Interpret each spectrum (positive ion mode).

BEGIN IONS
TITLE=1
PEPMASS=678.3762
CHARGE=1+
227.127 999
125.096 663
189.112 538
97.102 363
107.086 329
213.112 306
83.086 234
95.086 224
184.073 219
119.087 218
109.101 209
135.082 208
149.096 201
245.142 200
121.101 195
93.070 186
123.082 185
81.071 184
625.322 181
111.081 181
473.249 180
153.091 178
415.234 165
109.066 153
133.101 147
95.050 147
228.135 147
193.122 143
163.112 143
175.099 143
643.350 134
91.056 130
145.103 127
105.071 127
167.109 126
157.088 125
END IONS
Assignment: Small ions: 163.112 C11H15O+, 111.081 C7H11O+, 109.101 C8H13+, 107.086 C8H11+, 97.102 C7H13+, 95.086 C7H11+, 93.070 C7H9+, 83.086 C6H11+. It comes off at 275 s.

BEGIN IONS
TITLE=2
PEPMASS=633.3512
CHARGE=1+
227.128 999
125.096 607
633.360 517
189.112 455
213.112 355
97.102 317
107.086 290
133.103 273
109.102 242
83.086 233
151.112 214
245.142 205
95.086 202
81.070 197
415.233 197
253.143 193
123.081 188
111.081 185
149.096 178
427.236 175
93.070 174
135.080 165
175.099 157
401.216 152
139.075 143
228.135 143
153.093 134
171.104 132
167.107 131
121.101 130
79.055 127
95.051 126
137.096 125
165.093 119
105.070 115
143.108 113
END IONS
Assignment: Small ions: 167.107 C10H15O2+, 151.112 C10H15O+, 137.096 C9H13O+, 111.081 C7H11O+, 109.102 C8H13+, 107.086 C8H11+, 105.070 C8H9+, 97.102 C7H13+, 95.086 C7H11+, 93.070 C7H9+, 83.086 C6H11+, 79.055 C6H7+. It comes off at 275 s.

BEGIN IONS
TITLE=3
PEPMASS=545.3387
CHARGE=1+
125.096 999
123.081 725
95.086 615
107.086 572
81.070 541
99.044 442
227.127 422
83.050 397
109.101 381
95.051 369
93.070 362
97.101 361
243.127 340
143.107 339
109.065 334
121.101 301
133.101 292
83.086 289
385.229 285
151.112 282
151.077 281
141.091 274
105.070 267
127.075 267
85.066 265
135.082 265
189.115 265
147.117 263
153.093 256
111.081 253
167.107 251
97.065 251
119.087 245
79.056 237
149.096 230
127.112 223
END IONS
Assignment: Small ions: 167.107 C10H15O2+, 151.112 C10H15O+, 147.117 C11H15+, 143.107 C8H15O2+, 141.091 C8H13O2+, 127.112 C8H15O+, 127.075 C7H11O2+, 111.081 C7H11O+, 109.101 C8H13+, 109.065 C7H9O+, 107.086 C8H11+, 105.070 C8H9+, 99.044 C5H7O2+, 97.101 C7H13+, 97.065 C6H9O+, 95.086 C7H11+, 93.070 C7H9+, 83.050 C5H7O+. It comes off at 275 s.

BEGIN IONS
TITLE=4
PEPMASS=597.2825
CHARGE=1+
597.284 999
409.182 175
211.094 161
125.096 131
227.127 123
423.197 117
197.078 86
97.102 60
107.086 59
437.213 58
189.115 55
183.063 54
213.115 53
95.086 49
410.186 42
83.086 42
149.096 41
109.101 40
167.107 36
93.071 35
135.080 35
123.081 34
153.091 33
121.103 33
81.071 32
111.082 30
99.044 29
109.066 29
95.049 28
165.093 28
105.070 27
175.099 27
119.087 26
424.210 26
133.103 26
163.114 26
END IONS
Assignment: Small ions: 109.101 C8H13+, 107.086 C8H11+, 105.070 C8H9+, 99.044 C5H7O2+, 97.102 C7H13+, 95.086 C7H11+, 95.049 C6H7O+, 83.086 C6H11+. It comes off at 275 s.

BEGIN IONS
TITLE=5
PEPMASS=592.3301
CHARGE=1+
227.128 999 C12H19O4+
189.112 393 C9H17O4+
125.096 386
213.112 344 C11H17O4+
387.200 310 C19H31O8+
97.102 220 C7H13+
83.086 178 C6H11+
539.284 178 C28H43O10+
401.217 171 C20H33O8+
175.096 169 C8H15O4+
415.232 159 C21H35O8+
369.190 158 C19H29O7+
557.294 155 C28H45O11+
228.131 154
199.096 152 C10H15O4+
143.070 141 C7H11O3+
245.138 128 C12H21O5+
383.205 118 C20H31O7+
397.222 108 C21H33O7+
107.086 97 C8H11+
111.081 95 C7H11O+
171.101 94 C9H15O3+
153.091 93
388.204 85
157.086 78 C8H13O3+
521.274 77 C28H41O9+
540.287 76
125.060 74 C7H9O2+
139.075 72 C8H11O2+
558.297 58
135.080 52
351.180 48
214.115 48
416.237 48
93.070 45 C7H9+
79.056 44
END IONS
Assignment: Best ion formula, uncertain: C28H50NO12+. It comes off at 276 s.

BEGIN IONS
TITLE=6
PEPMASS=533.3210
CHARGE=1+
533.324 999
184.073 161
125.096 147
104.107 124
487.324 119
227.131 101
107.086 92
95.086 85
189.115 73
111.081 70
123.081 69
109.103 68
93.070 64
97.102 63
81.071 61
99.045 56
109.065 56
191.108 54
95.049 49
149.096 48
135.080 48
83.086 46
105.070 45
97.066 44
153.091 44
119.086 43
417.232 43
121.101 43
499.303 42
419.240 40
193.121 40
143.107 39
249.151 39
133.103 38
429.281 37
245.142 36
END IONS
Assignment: Small ions: 143.107 C8H15O2+, 119.086 C9H11+, 111.081 C7H11O+, 109.065 C7H9O+, 107.086 C8H11+, 105.070 C8H9+, 104.107 C5H14NO+, 99.045 C5H7O2+, 97.102 C7H13+, 95.086 C7H11+, 95.049 C6H7O+, 83.086 C6H11+. Often a marker: 104.107 (choline); isomers are possible. Formula candidates: C29H45N2O7+ 0.15. It comes off at 276 s.

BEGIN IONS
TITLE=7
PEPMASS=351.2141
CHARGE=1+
351.214 999 C18H32NaO5+ (precursor)
95.086 167 C7H11+
93.070 150 C7H9+
107.086 134 C8H11+
81.070 132 C6H9+
133.101 102
123.080 98
125.098 90
121.101 88
109.101 88 C8H13+
99.044 86 C5H7O2+
99.081 84 C6H11O+
109.065 83 C7H9O+
135.081 78
119.087 76
97.065 73 C6H9O+
151.112 73 C10H15O+
291.198 70
105.070 69 C8H9+
137.096 69 C9H13O+
165.127 67 C11H17O+
147.119 66
135.117 65 C10H15+
167.109 64
111.081 62 C7H11O+
163.112 60 C11H15O+
145.103 60
95.050 59 C6H7O+
161.132 53 C12H17+
79.055 53 C6H7+
91.055 52 C7H7+
333.210 51
205.122 51
149.096 50
131.086 49 C10H11+
83.050 48 C5H7O+
END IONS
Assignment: Best ion formula, uncertain: C18H32NaO5+. (p = 0.58). It comes off at 277 s.

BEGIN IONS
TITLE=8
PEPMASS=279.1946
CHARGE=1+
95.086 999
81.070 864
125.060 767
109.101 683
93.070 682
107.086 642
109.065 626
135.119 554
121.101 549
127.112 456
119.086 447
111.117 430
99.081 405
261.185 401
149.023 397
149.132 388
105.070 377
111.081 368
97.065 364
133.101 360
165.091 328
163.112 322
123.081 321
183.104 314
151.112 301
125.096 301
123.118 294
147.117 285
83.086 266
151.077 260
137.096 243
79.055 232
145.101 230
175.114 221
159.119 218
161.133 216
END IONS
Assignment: Neutral losses: H2O to 261.185. Small ions: 163.112 C11H15O+, 161.133 C12H17+, 151.112 C10H15O+, 149.132 C11H17+, 147.117 C11H15+, 145.101 C11H13+, 137.096 C9H13O+, 127.112 C8H15O+, 125.060 C7H9O2+, 119.086 C9H11+, 111.117 C8H15+, 111.081 C7H11O+, 109.101 C8H13+, 109.065 C7H9O+, 107.086 C8H11+, 105.070 C8H9+, 99.081 C6H11O+, 97.065 C6H9O+, 95.086 C7H11+, 93.070 C7H9+. It comes off at 277 s.

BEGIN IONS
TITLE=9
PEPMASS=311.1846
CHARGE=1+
209.117 999 C12H17O3+
237.112 806 C13H17O4+
155.107 268 C9H15O2+
127.112 256 C8H15O+
210.121 184
255.122 170 C13H19O5+
95.086 148 C7H11+
99.044 134 C5H7O2+
238.115 132
293.211 132
109.101 124 C8H13+
81.070 123 C6H9+
275.200 119
107.086 114 C8H11+
93.070 109 C7H9+
121.101 102
125.096 95
311.184 94 C17H27O5+ (precursor)
165.127 93 C11H17O+
293.174 90 C17H25O4+
123.081 86
99.081 86 C6H11O+
153.054 80 C8H9O3+
137.096 77 C9H13O+
133.101 68
119.086 65 C9H11+
111.044 65 C6H7O2+
95.050 63 C6H7O+
109.065 62 C7H9O+
111.081 57 C7H11O+
149.096 57
151.112 57 C10H15O+
91.055 57 C7H7+
251.200 56
163.112 56 C11H15O+
105.070 53 C8H9+
END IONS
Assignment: Ion C17H27O5+, likely [M+H]+ of C17H26O5; structure open. (p = 0.87). It comes off at 277 s.

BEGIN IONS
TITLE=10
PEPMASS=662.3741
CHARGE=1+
227.127 999 C12H19O4+
125.096 607
189.112 415 C9H17O4+
97.102 318 C7H13+
107.086 244 C8H11+
213.115 227 C14H15NO+•
149.096 199
83.086 170 C6H11+
163.112 163 C11H15O+
81.071 159
95.086 158 C7H11+
93.070 152 C7H9+
121.103 150
245.142 147
439.232 145 C23H35O8+
397.220 134
609.324 134
123.080 133
109.101 132 C8H13+
153.091 129
415.233 129 C21H35O8+
133.101 126
171.104 124 C12H13N+•
135.080 119
591.329 118
111.081 116 C7H11O+
421.223 107
369.227 106 C20H33O6+
175.099 104 C11H13NO+•
457.241 104
95.050 103 C6H7O+
145.101 103 C11H13+
79.055 101 C6H7+
131.085 100 C10H11+
228.131 99
99.045 98 C5H7O2+
END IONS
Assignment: Best ion formula, uncertain: C32H56NO13+. This scan alone may not settle the call. (p = 0.75). It comes off at 277 s.

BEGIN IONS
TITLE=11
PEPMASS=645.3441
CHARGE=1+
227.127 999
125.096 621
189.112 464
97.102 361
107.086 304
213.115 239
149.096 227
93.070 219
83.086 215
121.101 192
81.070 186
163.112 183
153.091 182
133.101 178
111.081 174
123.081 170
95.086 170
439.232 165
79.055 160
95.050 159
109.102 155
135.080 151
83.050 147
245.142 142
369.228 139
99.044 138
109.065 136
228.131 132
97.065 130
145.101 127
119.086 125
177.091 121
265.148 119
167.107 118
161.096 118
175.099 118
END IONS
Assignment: Small ions: 163.112 C11H15O+, 145.101 C11H13+, 119.086 C9H11+, 111.081 C7H11O+, 109.102 C8H13+, 109.065 C7H9O+, 107.086 C8H11+, 99.044 C5H7O2+, 97.102 C7H13+, 97.065 C6H9O+, 95.086 C7H11+, 95.050 C6H7O+, 93.070 C7H9+, 83.086 C6H11+, 81.070 C6H9+. It comes off at 277 s.

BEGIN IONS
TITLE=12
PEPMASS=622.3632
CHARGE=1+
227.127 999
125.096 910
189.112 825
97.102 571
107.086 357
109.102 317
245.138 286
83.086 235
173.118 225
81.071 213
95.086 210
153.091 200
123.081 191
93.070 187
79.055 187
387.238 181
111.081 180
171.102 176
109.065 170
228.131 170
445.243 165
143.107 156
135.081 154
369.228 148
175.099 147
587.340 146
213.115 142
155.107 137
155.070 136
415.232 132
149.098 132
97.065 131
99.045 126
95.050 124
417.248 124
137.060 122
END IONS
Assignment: Small ions: 173.118 C9H17O3+, 171.102 C9H15O3+, 155.107 C9H15O2+, 155.070 C8H11O3+, 143.107 C8H15O2+, 137.060 C8H9O2+, 111.081 C7H11O+, 109.102 C8H13+, 109.065 C7H9O+, 107.086 C8H11+, 97.102 C7H13+, 95.086 C7H11+, 95.050 C6H7O+, 93.070 C7H9+. It comes off at 278 s.

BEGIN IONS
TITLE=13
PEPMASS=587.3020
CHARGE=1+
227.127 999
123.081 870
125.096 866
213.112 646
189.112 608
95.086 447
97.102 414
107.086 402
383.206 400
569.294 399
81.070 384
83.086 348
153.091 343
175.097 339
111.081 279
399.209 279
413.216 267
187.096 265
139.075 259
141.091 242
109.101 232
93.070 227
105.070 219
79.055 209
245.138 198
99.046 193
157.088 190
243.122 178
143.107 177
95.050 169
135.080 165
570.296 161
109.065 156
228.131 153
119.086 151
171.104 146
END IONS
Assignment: Small ions: 143.107 C8H15O2+, 141.091 C8H13O2+, 119.086 C9H11+, 111.081 C7H11O+, 109.101 C8H13+, 109.065 C7H9O+, 107.086 C8H11+, 105.070 C8H9+, 97.102 C7H13+, 95.086 C7H11+, 95.050 C6H7O+, 93.070 C7H9+, 83.086 C6H11+. Formula candidates: C27H48NaO12+ 0.15. It comes off at 278 s.

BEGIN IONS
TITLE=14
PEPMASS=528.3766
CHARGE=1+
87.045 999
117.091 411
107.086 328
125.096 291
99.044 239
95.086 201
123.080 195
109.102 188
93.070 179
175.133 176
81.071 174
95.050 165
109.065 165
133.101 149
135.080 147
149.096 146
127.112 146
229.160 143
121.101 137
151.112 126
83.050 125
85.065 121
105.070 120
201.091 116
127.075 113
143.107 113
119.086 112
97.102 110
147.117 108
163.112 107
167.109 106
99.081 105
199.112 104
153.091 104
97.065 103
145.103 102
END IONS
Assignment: Small ions: 163.112 C11H15O+, 151.112 C10H15O+, 147.117 C11H15+, 143.107 C8H15O2+, 127.112 C8H15O+, 127.075 C7H11O2+, 119.086 C9H11+, 117.091 C6H13O2+, 109.102 C8H13+, 109.065 C7H9O+, 107.086 C8H11+, 105.070 C8H9+, 99.081 C6H11O+, 99.044 C5H7O2+, 97.102 C7H13+, 97.065 C6H9O+, 95.086 C7H11+, 95.050 C6H7O+, 93.070 C7H9+, 87.045 C4H7O2+, 83.050 C5H7O+. It comes off at 278 s.

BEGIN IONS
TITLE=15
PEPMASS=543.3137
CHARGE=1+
125.096 999
189.112 676 C9H17O4+
97.102 574 C7H13+
227.127 563 C12H19O4+
83.086 559 C6H11+
107.086 421 C8H11+
175.097 413 C8H15O4+
543.319 362 C28H47O10+ (precursor)
111.081 340 C7H11O+
95.086 302 C7H11+
213.115 300
81.070 272 C6H9+
153.093 268
99.046 248
93.071 241
123.081 232
143.107 227 C8H15O2+
109.101 220 C8H13+
525.306 218 C28H45O9+
355.212 208 C19H31O6+
101.060 195 C5H9O2+
135.080 190
79.056 184
83.050 179 C5H7O+
127.075 176 C7H11O2+
137.098 173
95.051 168
109.065 162 C7H9O+
127.112 162 C8H15O+
369.227 159 C20H33O6+
139.075 158 C8H11O2+
133.101 157
157.088 156
151.112 155 C10H15O+
129.091 155 C7H13O2+
155.109 149
END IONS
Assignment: Best ion formula, uncertain: C28H47O10+. (p = 0.88). It comes off at 278 s.

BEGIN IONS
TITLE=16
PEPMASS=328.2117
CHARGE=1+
93.070 999 C7H9+
99.044 337 C5H7O2+
111.081 284 C7H11O+
98.985 233
95.086 232 C7H11+
91.055 215 C7H7+
81.070 213 C6H9+
109.101 171 C8H13+
107.086 150 C8H11+
95.050 140 C6H7O+
125.098 136
293.211 125
265.216 122
155.107 111 C9H15O2+
121.101 111
127.112 110 C8H15O+
125.060 105 C7H9O2+
123.117 100 C9H15+
245.074 99
275.201 96
135.082 92
97.103 89
133.101 89
83.086 88 C6H11+
123.081 85
139.114 83
97.065 83 C6H9O+
119.086 81 C9H11+
94.074 80
105.070 73 C8H9+
137.096 72 C9H13O+
85.065 69 C5H9O+
153.091 69
149.098 67
99.081 67 C6H11O+
79.056 63
END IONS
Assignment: Best ion formula, uncertain: C17H30NO5+. Another ion of the same compound would help confirm this. (p = 0.79). It comes off at 278 s.

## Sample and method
Listed for the study as a whole: Homo sapiens, environmental samples
Mass spectrometer: Orbitrap (Q-Exactive)
Study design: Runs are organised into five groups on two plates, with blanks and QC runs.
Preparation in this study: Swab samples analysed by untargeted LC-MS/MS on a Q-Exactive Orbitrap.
This injection: material: swab
